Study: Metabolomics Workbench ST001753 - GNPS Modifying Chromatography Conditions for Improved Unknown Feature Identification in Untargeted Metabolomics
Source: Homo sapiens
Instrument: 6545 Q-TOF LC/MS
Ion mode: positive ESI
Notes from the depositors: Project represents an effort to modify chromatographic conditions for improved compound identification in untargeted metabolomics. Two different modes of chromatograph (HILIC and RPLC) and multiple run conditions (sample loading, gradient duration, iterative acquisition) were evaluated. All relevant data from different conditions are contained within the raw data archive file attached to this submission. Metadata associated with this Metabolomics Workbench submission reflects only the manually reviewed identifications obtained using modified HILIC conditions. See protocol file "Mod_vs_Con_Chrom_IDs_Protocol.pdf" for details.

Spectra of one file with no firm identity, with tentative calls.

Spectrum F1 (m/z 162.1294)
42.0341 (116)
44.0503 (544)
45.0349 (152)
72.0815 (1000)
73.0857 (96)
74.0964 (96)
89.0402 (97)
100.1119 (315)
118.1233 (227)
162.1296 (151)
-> By mass alone: 100.1119 C6H14N+, 74.0964 C4H12N+, 44.0503 C2H6N+, 42.0341 C2H4N+.

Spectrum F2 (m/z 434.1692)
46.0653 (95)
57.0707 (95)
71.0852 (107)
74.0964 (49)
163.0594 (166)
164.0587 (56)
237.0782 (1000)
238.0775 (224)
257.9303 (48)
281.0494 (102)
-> By mass alone: 71.0852 C5H11+, 57.0707 C4H9+, 46.0653 C2H8N+.

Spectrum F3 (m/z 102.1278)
41.0392 (140) "C3H5+"
44.0497 (99) "C2H6N+"
46.0287 (44)
46.0651 (383) "C2H8N+"
57.0696 (41) "C4H9+"
58.0654 (1000) "C3H8N+"
60.0816 (22)
72.0814 (214) "C4H10N+"
74.0963 (389) "C4H12N+"
102.1278 (562) "C6H16N+ (precursor)"
-> [M+H]+ of C6H15N, probably Triethylamine, CCN(CC)CC.
Possible structures for C6H15N [M+H]+ (probability): 0.80 Triethylamine, CCN(CC)CC; 0.20 none of these

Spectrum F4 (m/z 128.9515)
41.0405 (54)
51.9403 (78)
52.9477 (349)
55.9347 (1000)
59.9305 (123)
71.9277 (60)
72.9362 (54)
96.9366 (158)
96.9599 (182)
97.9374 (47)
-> Reads as inorganic or metal-containing ion.

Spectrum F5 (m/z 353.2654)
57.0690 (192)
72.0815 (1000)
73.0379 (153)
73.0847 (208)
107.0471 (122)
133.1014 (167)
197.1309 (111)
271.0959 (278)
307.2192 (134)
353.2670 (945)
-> By mass alone: 133.1014 C10H13+, 72.0815 C4H10N+, 57.0690 C4H9+.

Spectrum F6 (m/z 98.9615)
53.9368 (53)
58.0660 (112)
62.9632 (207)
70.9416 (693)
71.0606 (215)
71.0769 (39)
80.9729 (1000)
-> Reads as inorganic or metal-containing ion.

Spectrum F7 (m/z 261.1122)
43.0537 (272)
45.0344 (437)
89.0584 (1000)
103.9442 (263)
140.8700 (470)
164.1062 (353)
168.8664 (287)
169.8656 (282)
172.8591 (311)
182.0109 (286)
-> By mass alone: 45.0344 C2H5O+, 43.0537 C3H7+.

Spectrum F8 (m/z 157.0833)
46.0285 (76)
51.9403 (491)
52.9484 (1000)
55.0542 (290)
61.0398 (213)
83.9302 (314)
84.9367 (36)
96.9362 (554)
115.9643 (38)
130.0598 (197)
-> Reads as inorganic or metal-containing ion.

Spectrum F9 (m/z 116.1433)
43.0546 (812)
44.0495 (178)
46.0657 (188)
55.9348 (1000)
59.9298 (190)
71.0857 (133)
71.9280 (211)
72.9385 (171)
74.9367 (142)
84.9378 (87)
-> Ion C7H18N+, likely [M+H]+ of C7H17N; structure open. Some main peaks are unassigned, so the spectrum may be mixed.

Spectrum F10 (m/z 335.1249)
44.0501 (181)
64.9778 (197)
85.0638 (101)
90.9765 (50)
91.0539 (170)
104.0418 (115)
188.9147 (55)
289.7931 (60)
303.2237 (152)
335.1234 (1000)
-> By mass alone: 91.0539 C7H7+, 44.0501 C2H6N+. Commonly read as 91.0539 (benzyl or tropylium), though other structures fit.

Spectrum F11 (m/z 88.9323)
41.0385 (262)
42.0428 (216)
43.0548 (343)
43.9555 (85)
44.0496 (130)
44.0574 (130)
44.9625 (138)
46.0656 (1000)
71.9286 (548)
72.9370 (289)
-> Probably not a sample metabolite as such: iron adduct ion, FeHO2+.

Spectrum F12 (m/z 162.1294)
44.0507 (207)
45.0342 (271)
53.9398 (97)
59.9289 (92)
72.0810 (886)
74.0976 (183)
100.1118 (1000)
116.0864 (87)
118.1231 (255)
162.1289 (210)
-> By mass alone: 100.1118 C6H14N+, 72.0810 C4H10N+.

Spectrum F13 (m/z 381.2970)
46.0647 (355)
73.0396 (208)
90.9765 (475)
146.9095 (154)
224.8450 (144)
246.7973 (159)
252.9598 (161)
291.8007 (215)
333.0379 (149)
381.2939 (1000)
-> By mass alone: 73.0396 C2H5N2O+, 46.0647 C2H8N+.

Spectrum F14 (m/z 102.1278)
41.0389 (30)
43.0546 (25)
44.0500 (164) "C2H6N+"
45.0341 (37)
46.0656 (368) "C2H8N+"
58.0656 (1000) "C3H8N+"
60.0801 (27)
72.0807 (134) "C4H10N+"
74.0966 (704) "C4H12N+"
102.1275 (839) "C6H16N+ (precursor)"
-> [M+H]+ of C6H15N, probably Triethylamine, CCN(CC)CC. Class: Organonitrogen compounds.
Possible structures for C6H15N [M+H]+ (probability): 0.80 Triethylamine, CCN(CC)CC; 0.20 none of these

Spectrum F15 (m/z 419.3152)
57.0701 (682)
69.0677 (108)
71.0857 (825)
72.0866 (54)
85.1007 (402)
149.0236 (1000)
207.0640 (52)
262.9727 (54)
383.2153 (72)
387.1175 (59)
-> Candidate ion formulas, none certain: C26H43O4+ 0.76. If right, neutral C26H42O4, [M+H]+. If C26H43O4+: peaks explained: 207.0640 C11H11O4+, 149.0236 C8H5O3+, 85.1007 C6H13+, 71.0857 C5H11+, 57.0701 C4H9+. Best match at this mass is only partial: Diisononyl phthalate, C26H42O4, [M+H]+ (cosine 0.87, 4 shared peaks).
